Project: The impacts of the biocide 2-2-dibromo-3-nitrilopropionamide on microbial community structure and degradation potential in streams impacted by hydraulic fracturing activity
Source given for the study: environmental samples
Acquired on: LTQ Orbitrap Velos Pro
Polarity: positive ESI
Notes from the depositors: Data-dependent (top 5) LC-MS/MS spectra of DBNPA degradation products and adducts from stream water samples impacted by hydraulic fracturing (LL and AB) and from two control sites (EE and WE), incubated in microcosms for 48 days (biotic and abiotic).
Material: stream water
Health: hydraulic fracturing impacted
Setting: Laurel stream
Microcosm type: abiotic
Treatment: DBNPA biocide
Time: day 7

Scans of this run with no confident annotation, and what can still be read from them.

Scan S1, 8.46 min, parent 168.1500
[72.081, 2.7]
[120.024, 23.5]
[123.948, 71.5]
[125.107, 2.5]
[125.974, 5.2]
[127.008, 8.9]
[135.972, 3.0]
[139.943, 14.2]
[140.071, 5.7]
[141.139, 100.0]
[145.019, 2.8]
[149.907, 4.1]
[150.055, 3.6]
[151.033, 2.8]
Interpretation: C9H18N3+; most likely C9H17N3 as [M+H]+. No structure assigned.

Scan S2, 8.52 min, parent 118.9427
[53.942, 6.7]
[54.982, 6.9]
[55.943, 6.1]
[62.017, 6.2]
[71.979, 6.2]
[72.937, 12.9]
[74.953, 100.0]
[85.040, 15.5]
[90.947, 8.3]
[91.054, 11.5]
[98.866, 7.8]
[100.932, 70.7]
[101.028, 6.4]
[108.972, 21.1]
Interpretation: Reads as inorganic or metal-containing ion.

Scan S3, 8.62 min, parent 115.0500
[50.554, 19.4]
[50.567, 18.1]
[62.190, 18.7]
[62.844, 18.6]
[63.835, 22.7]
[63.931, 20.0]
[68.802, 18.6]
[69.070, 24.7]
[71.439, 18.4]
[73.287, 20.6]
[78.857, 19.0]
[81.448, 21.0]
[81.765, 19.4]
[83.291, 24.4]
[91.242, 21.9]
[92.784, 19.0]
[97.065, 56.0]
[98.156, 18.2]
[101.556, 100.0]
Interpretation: C4H7N2O2+; most likely C4H6N2O2 as [M+H]+. No structure assigned. Much of the strong signal is not assigned to this ion.

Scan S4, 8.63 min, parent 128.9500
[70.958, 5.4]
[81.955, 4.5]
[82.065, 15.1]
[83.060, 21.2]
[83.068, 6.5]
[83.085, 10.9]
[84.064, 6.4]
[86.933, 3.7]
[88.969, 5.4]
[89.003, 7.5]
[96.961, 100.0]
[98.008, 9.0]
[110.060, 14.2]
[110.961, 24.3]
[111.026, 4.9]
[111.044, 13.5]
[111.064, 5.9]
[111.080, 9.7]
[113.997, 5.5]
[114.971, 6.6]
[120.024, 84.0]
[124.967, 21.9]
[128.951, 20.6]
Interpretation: Reads as inorganic or metal-containing ion.

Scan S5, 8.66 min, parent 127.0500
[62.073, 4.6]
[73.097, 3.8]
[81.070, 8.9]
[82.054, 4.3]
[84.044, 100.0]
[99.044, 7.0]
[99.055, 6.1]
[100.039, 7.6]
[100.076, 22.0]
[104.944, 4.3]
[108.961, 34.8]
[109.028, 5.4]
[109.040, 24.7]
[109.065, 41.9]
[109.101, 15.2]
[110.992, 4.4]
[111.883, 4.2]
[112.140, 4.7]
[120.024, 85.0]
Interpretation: C5H7N2O2+; most likely C5H6N2O2 as [M+H]+. No structure assigned. Much of the strong signal is not assigned to this ion.

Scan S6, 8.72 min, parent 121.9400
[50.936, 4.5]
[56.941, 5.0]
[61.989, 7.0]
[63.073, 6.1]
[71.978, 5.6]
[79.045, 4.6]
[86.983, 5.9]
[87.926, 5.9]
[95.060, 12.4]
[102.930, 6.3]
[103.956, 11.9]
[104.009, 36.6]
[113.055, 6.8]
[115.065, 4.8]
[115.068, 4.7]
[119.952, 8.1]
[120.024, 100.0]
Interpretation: Reads as inorganic or metal-containing ion. A better scan would help confirm this.

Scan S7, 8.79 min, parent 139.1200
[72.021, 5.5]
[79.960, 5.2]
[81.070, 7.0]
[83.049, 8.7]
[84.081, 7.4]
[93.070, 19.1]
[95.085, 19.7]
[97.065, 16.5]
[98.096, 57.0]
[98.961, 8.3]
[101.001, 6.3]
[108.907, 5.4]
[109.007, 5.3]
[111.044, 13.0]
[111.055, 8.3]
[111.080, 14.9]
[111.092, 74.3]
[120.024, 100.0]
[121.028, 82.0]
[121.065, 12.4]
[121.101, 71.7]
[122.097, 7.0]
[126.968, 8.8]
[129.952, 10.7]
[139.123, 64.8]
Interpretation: Best ion formula, uncertain: C8H15N2+. Much of the strong signal is not assigned to this ion.

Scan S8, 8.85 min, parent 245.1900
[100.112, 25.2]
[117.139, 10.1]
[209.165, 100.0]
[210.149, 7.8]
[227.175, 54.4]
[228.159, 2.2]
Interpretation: Unassigned.

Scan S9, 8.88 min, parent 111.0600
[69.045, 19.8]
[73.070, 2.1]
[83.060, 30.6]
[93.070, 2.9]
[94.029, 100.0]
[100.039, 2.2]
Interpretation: No annotation.

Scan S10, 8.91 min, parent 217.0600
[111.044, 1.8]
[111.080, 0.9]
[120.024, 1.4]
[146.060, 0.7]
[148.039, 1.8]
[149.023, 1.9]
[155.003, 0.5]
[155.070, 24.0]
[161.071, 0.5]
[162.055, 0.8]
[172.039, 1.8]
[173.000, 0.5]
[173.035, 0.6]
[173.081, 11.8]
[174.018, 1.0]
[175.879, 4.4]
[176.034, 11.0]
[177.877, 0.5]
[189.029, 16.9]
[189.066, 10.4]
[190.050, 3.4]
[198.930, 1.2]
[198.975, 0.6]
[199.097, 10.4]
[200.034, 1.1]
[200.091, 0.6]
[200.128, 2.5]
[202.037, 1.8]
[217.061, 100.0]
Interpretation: Best ion formula, uncertain: C11H9N2O3+. This spectrum alone may not be enough to confirm it.

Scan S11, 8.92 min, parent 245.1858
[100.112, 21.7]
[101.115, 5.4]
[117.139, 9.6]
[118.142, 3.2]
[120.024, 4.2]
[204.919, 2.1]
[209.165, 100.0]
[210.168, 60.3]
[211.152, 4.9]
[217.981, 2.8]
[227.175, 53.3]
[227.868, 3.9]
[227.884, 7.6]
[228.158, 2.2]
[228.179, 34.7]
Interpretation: Best ion formula, uncertain: C12H25N2O3+.
Candidates for C12H24N2O3 [M+H]+, with the chance of each: 0.16 6-(6-aminohexylamino)-6-oxohexanoic acid, NCCCCCCNC(=O)CCCCC(=O)O (in silico); 0.84 something else
Peak assignments: 100.112 C6H14N+; 117.139 C6H17N2+; 209.165 C12H21N2O+; 227.175 C12H23N2O2+

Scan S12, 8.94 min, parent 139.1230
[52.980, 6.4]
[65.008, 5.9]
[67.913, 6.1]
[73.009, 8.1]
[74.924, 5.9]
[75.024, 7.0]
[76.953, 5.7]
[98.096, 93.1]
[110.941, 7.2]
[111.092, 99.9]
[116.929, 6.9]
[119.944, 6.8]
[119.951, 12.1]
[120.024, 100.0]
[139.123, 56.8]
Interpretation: Composition C8H15N2+; not identified further.
Peak assignments: 98.096 C6H12N+; 111.092 C6H11N2+; 139.123 precursor

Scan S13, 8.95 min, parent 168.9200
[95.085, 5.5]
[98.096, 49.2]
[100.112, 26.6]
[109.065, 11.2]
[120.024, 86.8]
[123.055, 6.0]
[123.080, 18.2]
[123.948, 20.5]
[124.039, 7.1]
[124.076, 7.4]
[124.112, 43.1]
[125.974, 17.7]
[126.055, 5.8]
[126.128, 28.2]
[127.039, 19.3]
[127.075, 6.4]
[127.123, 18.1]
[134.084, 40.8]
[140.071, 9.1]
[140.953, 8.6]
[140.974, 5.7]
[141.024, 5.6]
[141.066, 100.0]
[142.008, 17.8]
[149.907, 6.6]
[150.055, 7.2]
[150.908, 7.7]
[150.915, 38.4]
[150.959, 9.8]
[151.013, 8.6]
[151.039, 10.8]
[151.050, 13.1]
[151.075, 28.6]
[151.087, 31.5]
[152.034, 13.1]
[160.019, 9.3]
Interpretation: No confident match or formula.

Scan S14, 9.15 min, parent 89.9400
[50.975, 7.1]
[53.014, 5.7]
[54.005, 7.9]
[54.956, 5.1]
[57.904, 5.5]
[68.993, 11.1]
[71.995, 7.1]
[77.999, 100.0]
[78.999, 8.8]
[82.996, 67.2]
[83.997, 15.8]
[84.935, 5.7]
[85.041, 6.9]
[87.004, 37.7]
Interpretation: Not annotated.

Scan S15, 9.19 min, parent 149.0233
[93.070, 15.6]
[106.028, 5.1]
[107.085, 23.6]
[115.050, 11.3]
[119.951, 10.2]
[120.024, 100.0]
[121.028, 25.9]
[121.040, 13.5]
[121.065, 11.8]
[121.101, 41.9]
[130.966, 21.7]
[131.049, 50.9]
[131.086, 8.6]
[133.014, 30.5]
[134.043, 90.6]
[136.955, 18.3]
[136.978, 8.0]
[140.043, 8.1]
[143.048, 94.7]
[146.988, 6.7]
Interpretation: Best ion formula, uncertain: C8H5O3+. This spectrum alone may not be enough to confirm it. Much of the strong signal is not assigned to this ion.
